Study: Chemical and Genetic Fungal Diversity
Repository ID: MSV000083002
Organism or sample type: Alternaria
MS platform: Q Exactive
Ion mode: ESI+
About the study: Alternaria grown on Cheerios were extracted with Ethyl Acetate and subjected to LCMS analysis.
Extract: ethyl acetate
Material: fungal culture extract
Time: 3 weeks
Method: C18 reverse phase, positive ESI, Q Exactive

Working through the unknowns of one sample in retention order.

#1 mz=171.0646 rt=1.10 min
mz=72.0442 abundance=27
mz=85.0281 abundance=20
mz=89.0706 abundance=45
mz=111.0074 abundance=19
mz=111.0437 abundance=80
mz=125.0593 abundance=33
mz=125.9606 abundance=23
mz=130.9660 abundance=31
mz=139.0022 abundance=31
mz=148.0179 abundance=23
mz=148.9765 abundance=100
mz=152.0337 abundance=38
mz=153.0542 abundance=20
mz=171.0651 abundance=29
C8H11O4+; most likely C8H10O4 as [M+H]+. No structure assigned.

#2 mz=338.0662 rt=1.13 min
mz=146.0595 abundance=6 ion=C9H8NO+
mz=158.0596 abundance=8 ion=C10H8NO+
mz=163.0862 abundance=6 ion=C9H11N2O+
mz=176.0701 abundance=7 ion=C10H10NO2+
mz=184.1690 abundance=16
mz=206.0360 abundance=6 ion=C11H9ClNO+
mz=219.0315 abundance=6 ion=C11H8ClN2O+
mz=240.9662 abundance=6
mz=255.0077 abundance=8 ion=C11H9Cl2N2O+
mz=273.0184 abundance=100 ion=C11H11Cl2N2O2+
mz=274.0220 abundance=6
mz=285.0183 abundance=68 ion=C12H11Cl2N2O2+
mz=286.0215 abundance=6
mz=303.0287 abundance=23 ion=C12H13Cl2N2O3+
C12H18Cl2N3O4+; most likely C12H14Cl2N2O4 as [M+NH4]+. No structure assigned.
Candidates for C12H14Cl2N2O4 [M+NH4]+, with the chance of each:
NC(=O)c1ccc(C(O)C(CO)NC(=O)C(Cl)Cl)cc1, p=18%
O=CNc1ccc(C(O)C(CO)NC(=O)C(Cl)Cl)cc1 (in silico), p=12%
other, p=70%

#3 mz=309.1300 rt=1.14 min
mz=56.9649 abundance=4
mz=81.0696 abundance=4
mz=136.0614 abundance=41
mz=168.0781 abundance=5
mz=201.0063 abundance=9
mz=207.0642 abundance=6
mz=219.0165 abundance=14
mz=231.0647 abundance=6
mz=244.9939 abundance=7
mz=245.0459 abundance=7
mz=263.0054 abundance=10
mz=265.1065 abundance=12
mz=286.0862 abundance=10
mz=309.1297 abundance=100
Ion formula probably C14H22NaO6+. A better scan would help confirm this.

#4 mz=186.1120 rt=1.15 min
mz=57.0700 abundance=77 ion=C4H9+
mz=67.0542 abundance=28 ion=C5H7+
mz=70.0650 abundance=25 ion=C4H8N+
mz=79.0540 abundance=19 ion=C6H7+
mz=81.0697 abundance=100 ion=C6H9+
mz=85.0282 abundance=40 ion=C4H5O2+
mz=93.0696 abundance=23 ion=C7H9+
mz=102.0547 abundance=62 ion=C4H8NO2+
mz=102.0911 abundance=73 ion=C5H12NO+
mz=121.1008 abundance=86
mz=123.1164 abundance=29
mz=140.0698 abundance=17 ion=C7H10NO2+
mz=149.0957 abundance=18
mz=167.1062 abundance=49
C9H16NO3+; most likely C9H15NO3 as [M+H]+. No structure assigned. A better scan would help confirm this.
Candidates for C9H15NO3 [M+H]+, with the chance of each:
CC(=O)CC(=O)NC(=O)CC(C)C (in silico), p=6%
2-methyl-N-(3-oxobutanoyl)butanamide, CCC(C)C(=O)NC(=O)CC(C)=O, p=5%
N-(3-oxobutanoyl)pentanamide, CCCCC(=O)NC(=O)CC(C)=O, p=4%
other, p=85%

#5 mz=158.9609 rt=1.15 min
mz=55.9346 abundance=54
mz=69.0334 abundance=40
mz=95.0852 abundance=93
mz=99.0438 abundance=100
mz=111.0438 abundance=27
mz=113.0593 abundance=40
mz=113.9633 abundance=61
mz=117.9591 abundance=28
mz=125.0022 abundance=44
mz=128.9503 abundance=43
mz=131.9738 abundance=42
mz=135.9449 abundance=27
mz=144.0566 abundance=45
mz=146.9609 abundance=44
Likely iron adduct ion: FeC3H5NO3+.

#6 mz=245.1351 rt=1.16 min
mz=125.0229 abundance=4
mz=151.0722 abundance=29
mz=165.0878 abundance=100 ion=C6H9N6+
mz=166.0925 abundance=3
mz=195.0984 abundance=48 ion=C7H11N6O+
mz=227.1246 abundance=15 ion=C8H15N6O2+
Ion formula probably C8H17N6O3+.
Candidates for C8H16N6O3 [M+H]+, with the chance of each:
COCNc1nc(NCO)nc(NCOC)n1, p=30%
COCN(COC)c1nc(N)nc(NCO)n1, p=18%
other, p=52%

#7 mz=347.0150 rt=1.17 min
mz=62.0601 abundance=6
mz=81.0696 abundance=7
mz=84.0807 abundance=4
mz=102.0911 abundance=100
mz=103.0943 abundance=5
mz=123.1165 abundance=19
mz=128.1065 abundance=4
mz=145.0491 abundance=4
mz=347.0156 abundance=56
Small ions: 123.1165 C9H15+, 102.0911 C5H12NO+, 81.0696 C6H9+, 62.0601 C2H8NO+.

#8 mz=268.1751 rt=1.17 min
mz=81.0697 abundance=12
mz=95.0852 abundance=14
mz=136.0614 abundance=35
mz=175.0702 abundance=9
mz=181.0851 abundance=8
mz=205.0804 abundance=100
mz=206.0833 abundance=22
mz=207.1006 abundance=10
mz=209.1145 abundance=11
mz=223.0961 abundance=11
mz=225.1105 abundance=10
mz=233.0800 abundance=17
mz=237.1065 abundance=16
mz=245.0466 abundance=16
Composition C11H26NO6+; not identified further. Another ion of the same compound would help confirm this. Much of the strong signal is not assigned to this ion.

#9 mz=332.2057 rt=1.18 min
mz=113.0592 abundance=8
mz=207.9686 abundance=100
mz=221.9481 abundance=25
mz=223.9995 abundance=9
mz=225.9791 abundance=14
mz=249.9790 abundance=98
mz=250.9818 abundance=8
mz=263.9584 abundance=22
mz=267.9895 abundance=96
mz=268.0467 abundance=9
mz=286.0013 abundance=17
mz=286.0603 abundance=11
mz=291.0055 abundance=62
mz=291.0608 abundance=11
Ion formula probably C16H30NO6+. A better scan would help confirm this. Much of the strong signal is not assigned to this ion.

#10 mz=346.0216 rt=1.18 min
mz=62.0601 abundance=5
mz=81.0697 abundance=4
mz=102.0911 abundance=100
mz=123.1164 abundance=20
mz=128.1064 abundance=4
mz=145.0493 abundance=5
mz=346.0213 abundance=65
Small ions: 123.1164 C9H15+, 102.0911 C5H12NO+.

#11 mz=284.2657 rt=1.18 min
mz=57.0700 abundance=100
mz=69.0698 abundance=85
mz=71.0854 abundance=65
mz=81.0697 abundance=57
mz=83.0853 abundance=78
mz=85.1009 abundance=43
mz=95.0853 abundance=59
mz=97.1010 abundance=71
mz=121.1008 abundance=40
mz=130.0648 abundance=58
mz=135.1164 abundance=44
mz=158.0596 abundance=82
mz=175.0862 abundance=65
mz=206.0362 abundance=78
Small ions: 83.0853 C6H11+, 81.0697 C6H9+, 71.0854 C5H11+, 69.0698 C5H9+, 57.0700 C4H9+.

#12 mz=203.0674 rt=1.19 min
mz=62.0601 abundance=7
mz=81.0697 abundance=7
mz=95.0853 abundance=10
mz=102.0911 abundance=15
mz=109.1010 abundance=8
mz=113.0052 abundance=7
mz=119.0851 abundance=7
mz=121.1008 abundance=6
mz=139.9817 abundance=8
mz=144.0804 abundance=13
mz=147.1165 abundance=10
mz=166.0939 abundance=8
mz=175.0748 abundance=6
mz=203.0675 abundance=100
Ion formula probably C10H12NaO3+. A better scan would help confirm this.

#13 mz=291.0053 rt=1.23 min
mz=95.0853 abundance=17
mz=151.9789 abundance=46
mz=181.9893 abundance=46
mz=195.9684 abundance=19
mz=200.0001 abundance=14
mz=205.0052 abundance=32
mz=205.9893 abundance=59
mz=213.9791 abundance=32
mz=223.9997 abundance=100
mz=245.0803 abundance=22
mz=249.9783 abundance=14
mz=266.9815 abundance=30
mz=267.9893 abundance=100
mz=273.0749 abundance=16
Likely iron adduct ion: FeC11H11N2O4+.

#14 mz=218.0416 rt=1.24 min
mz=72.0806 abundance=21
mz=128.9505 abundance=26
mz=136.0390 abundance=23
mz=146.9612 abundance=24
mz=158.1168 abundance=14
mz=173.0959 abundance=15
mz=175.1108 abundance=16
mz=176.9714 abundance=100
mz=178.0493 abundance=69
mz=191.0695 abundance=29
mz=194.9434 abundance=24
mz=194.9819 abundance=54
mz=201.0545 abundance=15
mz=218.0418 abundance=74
C9H9NNaO4+; most likely C9H9NO4 as [M+Na]+. No structure assigned.

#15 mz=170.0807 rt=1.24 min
mz=58.0289 abundance=36 ion=C2H4NO+
mz=69.0698 abundance=60 ion=C5H9+
mz=81.0697 abundance=37 ion=C6H9+
mz=86.0962 abundance=47 ion=C5H12N+
mz=89.0707 abundance=64
mz=97.0646 abundance=77 ion=C6H9O+
mz=111.0438 abundance=51 ion=C6H7O2+
mz=125.0593 abundance=45 ion=C7H9O2+
mz=128.9504 abundance=80
mz=139.0022 abundance=43
mz=146.9610 abundance=100
mz=148.0180 abundance=49
mz=152.0337 abundance=69
mz=170.0808 abundance=71 ion=precursor
Composition C8H12NO3+; not identified further.

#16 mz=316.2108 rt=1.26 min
mz=84.0805 abundance=3
mz=85.0645 abundance=6 ion=C5H9O+
mz=102.0910 abundance=11 ion=C5H12NO+
mz=115.0386 abundance=4 ion=C5H7O3+
mz=123.1164 abundance=6 ion=C9H15+
mz=159.0647 abundance=17 ion=C7H11O4+
mz=176.0912 abundance=22 ion=C7H14NO4+
mz=216.1224 abundance=82 ion=C10H18NO4+
mz=217.1258 abundance=5
mz=316.2106 abundance=100 ion=precursor
Tentatively COC(=O)CCC(=O)OCCN1C(C)(C)CC(O)CC1(C)C (C16H29NO5, [M+H]+).
Candidates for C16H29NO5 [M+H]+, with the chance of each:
COC(=O)CCC(=O)OCCN1C(C)(C)CC(O)CC1(C)C, p=66%
C=C(CC(=O)OC)OOCCN1C(C)(C)CC(O)CC1(C)C, p=6%
COC(=O)CCC(=O)OCCN1C(C)(C)CCC(O)C1(C)C, p=3%
other, p=25%

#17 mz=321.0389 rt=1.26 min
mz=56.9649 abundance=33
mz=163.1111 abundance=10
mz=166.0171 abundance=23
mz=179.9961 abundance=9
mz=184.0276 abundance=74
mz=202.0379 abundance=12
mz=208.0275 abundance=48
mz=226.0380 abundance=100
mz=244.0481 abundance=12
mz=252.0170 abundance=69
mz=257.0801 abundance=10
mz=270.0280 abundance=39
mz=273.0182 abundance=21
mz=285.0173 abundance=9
Likely metal adduct ion.

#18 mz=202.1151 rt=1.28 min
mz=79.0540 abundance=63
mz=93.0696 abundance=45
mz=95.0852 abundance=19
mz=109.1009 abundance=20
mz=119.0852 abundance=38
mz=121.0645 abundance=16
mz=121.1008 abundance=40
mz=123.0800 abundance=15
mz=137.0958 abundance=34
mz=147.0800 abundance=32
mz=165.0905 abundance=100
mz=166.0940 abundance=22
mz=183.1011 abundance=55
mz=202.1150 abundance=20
C10H17O4+; most likely C10H16O4 as [M+H]+. No structure assigned. The selected precursor is its M+1 isotope peak.

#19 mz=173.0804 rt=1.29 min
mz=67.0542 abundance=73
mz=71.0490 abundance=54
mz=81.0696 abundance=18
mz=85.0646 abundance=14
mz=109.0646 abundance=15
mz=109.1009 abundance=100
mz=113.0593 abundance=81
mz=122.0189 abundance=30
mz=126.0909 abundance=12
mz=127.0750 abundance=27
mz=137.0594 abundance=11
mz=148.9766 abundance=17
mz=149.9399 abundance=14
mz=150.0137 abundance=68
Precursor loses 2 H2O to 137.0594, CH2O2 to 127.0750, C2H4O2 to 113.0593, CH2O2 + H2O to 109.0646. Small ions: 127.0750 C7H11O2+, 113.0593 C6H9O2+, 109.0646 C7H9O+, 85.0646 C5H9O+, 81.0696 C6H9+, 71.0490 C4H7O+, 67.0542 C5H7+.

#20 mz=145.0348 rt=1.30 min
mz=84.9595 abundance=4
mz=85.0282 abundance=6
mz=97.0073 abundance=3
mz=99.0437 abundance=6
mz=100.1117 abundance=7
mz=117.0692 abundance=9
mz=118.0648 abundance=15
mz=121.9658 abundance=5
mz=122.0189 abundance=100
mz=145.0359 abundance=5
Small ions: 99.0437 C5H7O2+, 85.0282 C4H5O2+.

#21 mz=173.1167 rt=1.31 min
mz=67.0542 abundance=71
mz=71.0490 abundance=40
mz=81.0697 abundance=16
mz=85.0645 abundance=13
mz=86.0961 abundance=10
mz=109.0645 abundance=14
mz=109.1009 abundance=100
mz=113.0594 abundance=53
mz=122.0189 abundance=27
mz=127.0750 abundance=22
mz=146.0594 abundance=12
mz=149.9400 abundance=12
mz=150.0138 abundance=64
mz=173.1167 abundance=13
Precursor loses C2H6O to 127.0750, CH2O2 + H2O to 109.1009. Small ions: 127.0750 C7H11O2+, 113.0594 C6H9O2+, 109.1009 C8H13+, 85.0645 C5H9O+, 81.0697 C6H9+, 71.0490 C4H7O+, 67.0542 C5H7+.

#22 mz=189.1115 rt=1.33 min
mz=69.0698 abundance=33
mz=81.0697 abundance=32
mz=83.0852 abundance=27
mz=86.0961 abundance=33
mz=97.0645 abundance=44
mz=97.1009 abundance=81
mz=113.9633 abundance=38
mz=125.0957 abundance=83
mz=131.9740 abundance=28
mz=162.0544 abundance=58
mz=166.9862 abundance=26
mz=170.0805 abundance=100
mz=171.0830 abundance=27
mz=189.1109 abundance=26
Precursor loses CH2O2 + H2O to 125.0957. Small ions: 125.0957 C8H13O+, 97.1009 C7H13+, 97.0645 C6H9O+, 86.0961 C5H12N+, 83.0852 C6H11+, 81.0697 C6H9+, 69.0698 C5H9+.

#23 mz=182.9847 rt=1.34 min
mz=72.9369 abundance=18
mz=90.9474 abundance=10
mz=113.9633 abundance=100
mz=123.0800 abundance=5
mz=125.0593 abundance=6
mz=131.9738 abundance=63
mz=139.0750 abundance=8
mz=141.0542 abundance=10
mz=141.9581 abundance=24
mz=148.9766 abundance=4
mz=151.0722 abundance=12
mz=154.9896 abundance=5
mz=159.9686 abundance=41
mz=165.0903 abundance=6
Likely inorganic or metal-containing ion.

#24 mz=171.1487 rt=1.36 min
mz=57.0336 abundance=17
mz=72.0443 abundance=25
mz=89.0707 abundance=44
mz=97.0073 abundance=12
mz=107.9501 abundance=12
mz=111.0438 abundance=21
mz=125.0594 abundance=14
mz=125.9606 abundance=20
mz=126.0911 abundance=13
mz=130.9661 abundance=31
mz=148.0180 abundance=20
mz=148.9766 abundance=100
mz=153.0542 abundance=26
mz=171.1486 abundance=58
Ion formula probably C9H19N2O+. Much of the strong signal is not assigned to this ion.

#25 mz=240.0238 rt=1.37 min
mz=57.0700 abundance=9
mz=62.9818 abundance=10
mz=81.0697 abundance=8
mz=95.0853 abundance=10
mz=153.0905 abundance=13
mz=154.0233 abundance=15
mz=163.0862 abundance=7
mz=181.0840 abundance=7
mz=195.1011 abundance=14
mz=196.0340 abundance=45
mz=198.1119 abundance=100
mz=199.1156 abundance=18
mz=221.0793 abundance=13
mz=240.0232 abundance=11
Precursor loses CO2 to 196.0340, C3H2O3 to 154.0233.

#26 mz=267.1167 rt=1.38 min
mz=57.0700 abundance=5 ion=C4H9+
mz=69.0698 abundance=5
mz=81.0697 abundance=6
mz=95.0853 abundance=6
mz=121.0839 abundance=5
mz=136.0616 abundance=10 ion=C5H6N5+
mz=139.0385 abundance=7
mz=168.0778 abundance=5
mz=169.0813 abundance=7
mz=175.0695 abundance=8
mz=205.0803 abundance=100 ion=C6H10N6NaO+
mz=220.1443 abundance=5
mz=237.1064 abundance=15 ion=C7H14N6NaO2+
mz=267.1195 abundance=11 ion=precursor
C8H16N6NaO3+; most likely C8H16N6O3 as [M+Na]+. No structure assigned. A better scan would help confirm this.
Candidates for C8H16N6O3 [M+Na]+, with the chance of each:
COCN(COC)c1nc(N)nc(NCO)n1, p=34%
COCNc1nc(NCO)nc(NCOC)n1, p=7%
COCNc1nc(N)nc(N(CO)COC)n1, p=4%
other, p=55%

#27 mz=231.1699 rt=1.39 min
mz=55.0544 abundance=6 ion=C4H7+
mz=72.0806 abundance=100 ion=C4H10N+
mz=86.0961 abundance=10 ion=C5H12N+
mz=111.0435 abundance=7 ion=C6H7O2+
mz=128.1065 abundance=6 ion=C7H14NO+
mz=132.1012 abundance=6 ion=C6H14NO2+
mz=151.0723 abundance=29
mz=175.0748 abundance=9
mz=189.1025 abundance=11
mz=203.0689 abundance=11
mz=208.0077 abundance=9
mz=213.0904 abundance=5
mz=226.0377 abundance=6
mz=231.1717 abundance=10 ion=precursor
[M+H]+ of C11H22N2O3; a weak lead is H-Ile-Val-OH, CCC(C)C(N)C(=O)NC(C(=O)O)C(C)C or something close to it. Class: Carboxylic acids and derivatives.

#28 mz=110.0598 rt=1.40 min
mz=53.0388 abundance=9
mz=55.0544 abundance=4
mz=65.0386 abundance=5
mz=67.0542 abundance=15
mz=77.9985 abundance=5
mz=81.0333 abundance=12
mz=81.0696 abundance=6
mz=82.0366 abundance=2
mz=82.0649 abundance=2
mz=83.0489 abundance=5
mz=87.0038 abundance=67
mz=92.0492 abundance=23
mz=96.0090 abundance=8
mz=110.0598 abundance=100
C6H8NO+; most likely C6H7NO as [M+H]+. No structure assigned.

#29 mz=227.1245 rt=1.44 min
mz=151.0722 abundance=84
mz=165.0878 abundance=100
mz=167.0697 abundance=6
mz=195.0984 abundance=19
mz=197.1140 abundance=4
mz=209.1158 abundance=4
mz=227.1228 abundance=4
Precursor loses CH4O to 195.0984. Tentative formulas, best first: C10H20NaO4+, score 0.13.
